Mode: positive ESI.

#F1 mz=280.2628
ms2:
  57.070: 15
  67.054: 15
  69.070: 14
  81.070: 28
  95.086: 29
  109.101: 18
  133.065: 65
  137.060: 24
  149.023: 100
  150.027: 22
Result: Composition C18H34NO+; not identified further. It comes off at 4.2 min.

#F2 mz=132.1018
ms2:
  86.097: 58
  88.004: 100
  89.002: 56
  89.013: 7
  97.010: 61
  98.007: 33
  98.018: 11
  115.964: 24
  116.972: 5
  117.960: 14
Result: Composition C6H14NO2+; not identified further. Much of the strong signal is not assigned to this ion. It comes off at 4.2 min.

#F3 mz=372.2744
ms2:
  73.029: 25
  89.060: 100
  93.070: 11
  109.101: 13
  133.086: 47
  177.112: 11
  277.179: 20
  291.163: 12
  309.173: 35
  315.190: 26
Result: Likely formula C20H34O5 ([M+NH4]+, ion C20H38NO5+). (p = 0.79). It comes off at 4.1 min.
Assigned peaks: 277.179: C17H25O3+ | 109.101: C8H13+ | 93.070: C7H9+ | 73.029: C3H5O2+

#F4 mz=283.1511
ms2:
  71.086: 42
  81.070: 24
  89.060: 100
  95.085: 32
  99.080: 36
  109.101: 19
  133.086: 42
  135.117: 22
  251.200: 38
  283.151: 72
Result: Likely formula C13H24O5 ([M+Na]+, ion C13H24NaO5+). This ion alone may not settle the call. (p = 0.71). It comes off at 4.2 min.
Assigned peaks: 283.151: precursor | 135.117: C10H15+ | 133.086: C6H13O3+ | 109.101: C8H13+ | 99.080: C6H11O+ | 95.085: C7H11+ | 89.060: C4H9O2+ | 81.070: C6H9+ | 71.086: C5H11+

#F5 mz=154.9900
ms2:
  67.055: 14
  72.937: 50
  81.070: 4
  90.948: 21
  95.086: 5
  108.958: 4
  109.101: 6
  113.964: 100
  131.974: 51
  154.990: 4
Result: Likely inorganic or metal-containing ion. (p = 0.80). It comes off at 4.1 min.

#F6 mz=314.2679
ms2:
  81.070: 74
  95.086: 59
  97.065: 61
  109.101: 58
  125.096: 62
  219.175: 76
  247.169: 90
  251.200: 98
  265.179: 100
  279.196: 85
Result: Tentative composition C18H36NO3+. A better scan would help confirm this. (p = 0.88). It comes off at 4.3 min.
Assigned peaks: 251.200: C16H27O2+ | 219.175: C15H23O+ | 125.096: C8H13O+ | 109.101: C8H13+ | 97.065: C6H9O+ | 95.086: C7H11+ | 81.070: C6H9+

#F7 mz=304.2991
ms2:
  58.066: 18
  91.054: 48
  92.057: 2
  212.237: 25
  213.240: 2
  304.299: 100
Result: [M]+ of C21H38N; a weak lead is Benzododecinium, CCCCCCCCCCCC[N+](C)(C)Cc1ccccc1 or something close to it. Class: Benzene and substituted derivatives. (p = 0.70). It comes off at 4.3 min.
Candidates for C21H38N [M]+, with the chance of each: Benzododecinium, CCCCCCCCCCCC[N+](C)(C)Cc1ccccc1: 0.70 | not listed: 0.30
Assigned peaks: 304.299: precursor | 212.237: C14H30N+ | 91.054: C7H7+ | 58.066: C3H8N+

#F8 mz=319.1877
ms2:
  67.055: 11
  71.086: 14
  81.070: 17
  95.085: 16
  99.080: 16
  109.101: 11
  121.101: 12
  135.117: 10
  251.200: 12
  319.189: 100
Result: Tentative composition C17H28NaO4+. (p = 0.57). It comes off at 4.2 min.
Assigned peaks: 319.189: precursor | 251.200: C16H27O2+ | 135.117: C10H15+ | 121.101: C9H13+ | 109.101: C8H13+ | 99.080: C6H11O+ | 95.085: C7H11+ | 81.070: C6H9+ | 71.086: C5H11+ | 67.055: C5H7+

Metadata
Source given for the study: environmental samples
Mass spectrometer: Q Exactive
Preparation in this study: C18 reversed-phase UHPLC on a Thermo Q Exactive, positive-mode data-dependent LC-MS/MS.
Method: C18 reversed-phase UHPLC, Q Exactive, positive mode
Project: EMP 500 Metabolomics
Repository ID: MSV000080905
